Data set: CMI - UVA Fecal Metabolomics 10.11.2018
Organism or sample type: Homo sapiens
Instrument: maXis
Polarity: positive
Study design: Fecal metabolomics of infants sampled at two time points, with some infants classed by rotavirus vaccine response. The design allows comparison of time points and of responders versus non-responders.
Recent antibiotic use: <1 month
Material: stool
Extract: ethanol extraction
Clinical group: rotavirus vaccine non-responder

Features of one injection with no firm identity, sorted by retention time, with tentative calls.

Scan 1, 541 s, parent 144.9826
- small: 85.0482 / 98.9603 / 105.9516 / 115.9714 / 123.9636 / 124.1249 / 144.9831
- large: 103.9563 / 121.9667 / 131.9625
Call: Likely inorganic or metal-containing ion. Estimated probability 0.80.

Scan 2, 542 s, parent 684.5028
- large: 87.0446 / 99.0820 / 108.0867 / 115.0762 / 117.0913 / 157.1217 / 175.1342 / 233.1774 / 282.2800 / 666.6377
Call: Small ions: 99.0820 C6H11O+, 87.0446 C4H7O2+.

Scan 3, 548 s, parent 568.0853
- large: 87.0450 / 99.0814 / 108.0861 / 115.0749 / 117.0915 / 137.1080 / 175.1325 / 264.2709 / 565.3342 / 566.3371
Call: Small ions: 137.1080 C8H13N2+, 99.0814 C6H11O+, 87.0450 C4H7O2+.

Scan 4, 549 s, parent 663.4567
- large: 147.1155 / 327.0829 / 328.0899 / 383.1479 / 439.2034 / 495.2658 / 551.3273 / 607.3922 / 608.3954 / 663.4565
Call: Ion formula C42H64O4P+; adduct and structure open. A better scan would help confirm this.

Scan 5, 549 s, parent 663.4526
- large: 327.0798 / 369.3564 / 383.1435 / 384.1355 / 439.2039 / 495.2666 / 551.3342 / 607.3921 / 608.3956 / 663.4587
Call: Tentatively Tris(2,4-di-tert-butylphenyl)phosphate, CC(C)(C)c1ccc(OP(=O)(Oc2ccc(C(C)(C)C)cc2C(C)(C)C)Oc2ccc(C(C)(C)C)cc2C(C)(C)C)c(C(C)(C)C)c1 or a related isomer (C42H63O4P, [M+H]+). A better scan would help confirm this. Estimated probability 0.53.
Candidates for C42H63O4P [M+H]+, with the chance of each: Tris(2,4-di-tert-butylphenyl)phosphate, CC(C)(C)c1ccc(OP(=O)(Oc2ccc(C(C)(C)C)cc2C(C)(C)C)Oc2ccc(C(C)(C)C)cc2C(C)(C)C)c(C(C)(C)C)c1 (46%); tris(2,6-ditert-butylphenyl) phosphate, CC(C)(C)c1cccc(C(C)(C)C)c1OP(=O)(Oc1c(C(C)(C)C)cccc1C(C)(C)C)Oc1c(C(C)(C)C)cccc1C(C)(C)C (4%); not listed (50%)
Fragment ions: 663.4587 = C42H64O4P+ precursor; 607.3921 = C38H56O4P+ (C4H8 lost); 551.3342 = C34H48O4P+ (C8H16 lost); 495.2666 = C30H40O4P+ (C12H24 lost); 439.2039 = C26H32O4P+; 383.1435 = C22H24O4P+; 327.0798 = C18H16O4P+

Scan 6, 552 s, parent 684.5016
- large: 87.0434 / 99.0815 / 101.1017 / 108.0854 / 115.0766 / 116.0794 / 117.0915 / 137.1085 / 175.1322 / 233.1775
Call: Small ions: 137.1085 C8H13N2+, 115.0766 C6H11O2+, 99.0815 C6H11O+.

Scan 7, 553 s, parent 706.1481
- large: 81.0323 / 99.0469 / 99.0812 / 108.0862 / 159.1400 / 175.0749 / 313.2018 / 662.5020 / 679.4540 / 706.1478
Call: Not annotated.

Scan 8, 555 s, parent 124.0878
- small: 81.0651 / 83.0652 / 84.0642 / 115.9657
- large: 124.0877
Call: Ion formula C6H10N3+; adduct and structure open.
